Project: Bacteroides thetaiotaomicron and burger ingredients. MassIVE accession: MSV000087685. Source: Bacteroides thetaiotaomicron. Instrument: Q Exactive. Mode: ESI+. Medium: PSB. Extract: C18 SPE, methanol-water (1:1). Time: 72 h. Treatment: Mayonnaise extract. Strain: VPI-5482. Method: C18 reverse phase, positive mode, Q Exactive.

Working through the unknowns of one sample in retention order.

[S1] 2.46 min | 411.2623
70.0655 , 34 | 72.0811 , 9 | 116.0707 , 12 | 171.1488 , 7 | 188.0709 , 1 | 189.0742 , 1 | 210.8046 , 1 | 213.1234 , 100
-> Likely CC(C)C(N)C(=O)NC(C(=O)N1CCCC1C(=O)N1CCCC1C(=O)O)C(C)C or a close isomer (C20H34N4O5, [M+H]+). Class: Polypeptides. (p = 0.76).
Peak formulas, by exact mass: 70.0655 C4H8N+; 72.0811 C4H10N+; 116.0707 C5H10NO2+; 171.1488 C9H19N2O+; 213.1234 C10H17N2O3+
Ranked candidates for C20H34N4O5 [M+H]+: CC(C)C(N)C(=O)NC(C(=O)N1CCCC1C(=O)N1CCCC1C(=O)O)C(C)C (0.76); not listed (0.24)

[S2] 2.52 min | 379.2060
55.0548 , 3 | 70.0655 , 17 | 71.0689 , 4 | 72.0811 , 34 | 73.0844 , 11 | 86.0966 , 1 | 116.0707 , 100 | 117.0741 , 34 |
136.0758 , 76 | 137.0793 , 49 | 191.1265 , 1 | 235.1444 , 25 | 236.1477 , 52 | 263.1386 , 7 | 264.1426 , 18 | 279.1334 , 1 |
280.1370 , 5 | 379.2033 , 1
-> [M+H]+ of C19H27N3O5; a weak lead is Tyr-Val-Pro, CC(C)C(NC(=O)C(N)Cc1ccc(O)cc1)C(=O)N1CCCC1C(=O)O or something close to it. Class: Carboxylic acids and derivatives. The selected precursor is its M+1 isotope peak. (p = 0.52)

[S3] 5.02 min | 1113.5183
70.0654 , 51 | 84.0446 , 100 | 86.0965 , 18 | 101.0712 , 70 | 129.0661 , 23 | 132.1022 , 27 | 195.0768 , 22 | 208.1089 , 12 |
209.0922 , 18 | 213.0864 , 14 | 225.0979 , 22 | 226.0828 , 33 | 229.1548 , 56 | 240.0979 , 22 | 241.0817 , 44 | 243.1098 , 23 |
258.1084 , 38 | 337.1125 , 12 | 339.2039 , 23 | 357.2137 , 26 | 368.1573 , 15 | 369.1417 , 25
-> Fragments with one fitting formula: 132.1022 C6H14NO2+, 129.0661 C5H9N2O2+, 101.0712 C4H9N2O+, 86.0965 C5H12N+, 84.0446 C4H6NO+, 70.0654 C4H8N+. Often a marker: 86.0965 (leucine or isoleucine immonium), 84.0446 (glutamate or glutamine fragment), 70.0654 (proline immonium); isomers are possible.

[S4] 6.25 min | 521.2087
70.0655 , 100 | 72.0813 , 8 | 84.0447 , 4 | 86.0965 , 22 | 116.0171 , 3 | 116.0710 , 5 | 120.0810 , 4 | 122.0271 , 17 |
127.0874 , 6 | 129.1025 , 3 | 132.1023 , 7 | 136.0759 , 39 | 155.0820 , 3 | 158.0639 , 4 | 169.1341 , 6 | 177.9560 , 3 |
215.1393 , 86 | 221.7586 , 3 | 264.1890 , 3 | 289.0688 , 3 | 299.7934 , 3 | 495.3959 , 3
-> Best ion formula, uncertain: C21H37N4O7S2+. (p = 0.88).
Peak formulas, by exact mass: 70.0655 C4H8N+; 72.0813 C4H10N+; 86.0965 C5H12N+; 116.0710 C5H10NO2+; 122.0271 C3H8NO2S+; 127.0874 C6H11N2O+; 132.1023 C6H14NO2+; 136.0759 C8H10NO+; 158.0639 C7H12NOS+; 169.1341 C9H17N2O+; 215.1393 C10H19N2O3+

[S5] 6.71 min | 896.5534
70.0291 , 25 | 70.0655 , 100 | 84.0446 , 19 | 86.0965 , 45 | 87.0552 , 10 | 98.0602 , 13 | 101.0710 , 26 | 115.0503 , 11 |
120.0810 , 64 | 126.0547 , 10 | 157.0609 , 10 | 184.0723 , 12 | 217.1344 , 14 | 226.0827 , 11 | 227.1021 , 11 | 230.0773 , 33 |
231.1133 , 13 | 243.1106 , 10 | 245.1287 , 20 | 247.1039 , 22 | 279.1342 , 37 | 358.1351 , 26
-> Fragments with one fitting formula: 157.0609 C6H9N2O3+, 126.0547 C6H8NO2+, 120.0810 C8H10N+, 115.0503 C4H7N2O2+, 101.0710 C4H9N2O+, 98.0602 C5H8NO+, 87.0552 C3H7N2O+, 86.0965 C5H12N+, 84.0446 C4H6NO+, 70.0655 C4H8N+, 70.0291 C3H4NO+. Often a marker: 120.0810 (phenylalanine immonium), 84.0446 (glutamate or glutamine fragment), 70.0655 (proline immonium); isomers are possible.

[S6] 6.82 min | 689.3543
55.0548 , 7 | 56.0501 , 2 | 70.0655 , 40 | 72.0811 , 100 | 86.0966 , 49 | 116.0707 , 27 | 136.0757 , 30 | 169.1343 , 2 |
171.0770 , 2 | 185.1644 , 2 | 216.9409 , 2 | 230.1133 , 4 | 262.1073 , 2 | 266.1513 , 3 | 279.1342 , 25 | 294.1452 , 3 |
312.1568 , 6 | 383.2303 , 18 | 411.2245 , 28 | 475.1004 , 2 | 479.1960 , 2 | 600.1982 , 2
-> Fragments with one fitting formula: 136.0757 C8H10NO+, 116.0707 C5H10NO2+, 86.0966 C5H12N+, 72.0811 C4H10N+, 70.0655 C4H8N+, 55.0548 C4H7+. Often a marker: 136.0757 (tyrosine immonium), 86.0966 (leucine or isoleucine immonium), 70.0655 (proline immonium); isomers are possible.

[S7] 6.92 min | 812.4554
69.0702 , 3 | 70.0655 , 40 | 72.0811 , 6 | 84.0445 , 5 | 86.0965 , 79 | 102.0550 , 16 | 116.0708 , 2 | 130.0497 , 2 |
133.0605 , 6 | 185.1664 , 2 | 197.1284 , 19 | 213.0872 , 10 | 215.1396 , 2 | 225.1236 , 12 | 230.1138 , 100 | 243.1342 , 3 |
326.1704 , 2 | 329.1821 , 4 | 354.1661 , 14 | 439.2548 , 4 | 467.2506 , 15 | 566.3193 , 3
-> Fragments with one fitting formula: 102.0550 C4H8NO2+, 86.0965 C5H12N+, 72.0811 C4H10N+, 70.0655 C4H8N+. Often a marker: 86.0965 (leucine or isoleucine immonium), 70.0655 (proline immonium); isomers are possible.

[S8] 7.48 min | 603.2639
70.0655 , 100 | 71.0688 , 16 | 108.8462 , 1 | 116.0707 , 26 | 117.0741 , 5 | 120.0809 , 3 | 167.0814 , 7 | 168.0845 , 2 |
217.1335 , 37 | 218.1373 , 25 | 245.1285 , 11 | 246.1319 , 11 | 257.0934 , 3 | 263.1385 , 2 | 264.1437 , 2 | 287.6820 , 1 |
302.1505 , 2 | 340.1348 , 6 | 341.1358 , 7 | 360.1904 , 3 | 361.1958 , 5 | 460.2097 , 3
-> Fragments with one fitting formula: 167.0814 C8H11N2O2+, 116.0707 C5H10NO2+, 70.0655 C4H8N+. Often a marker: 70.0655 (proline immonium); isomers are possible.
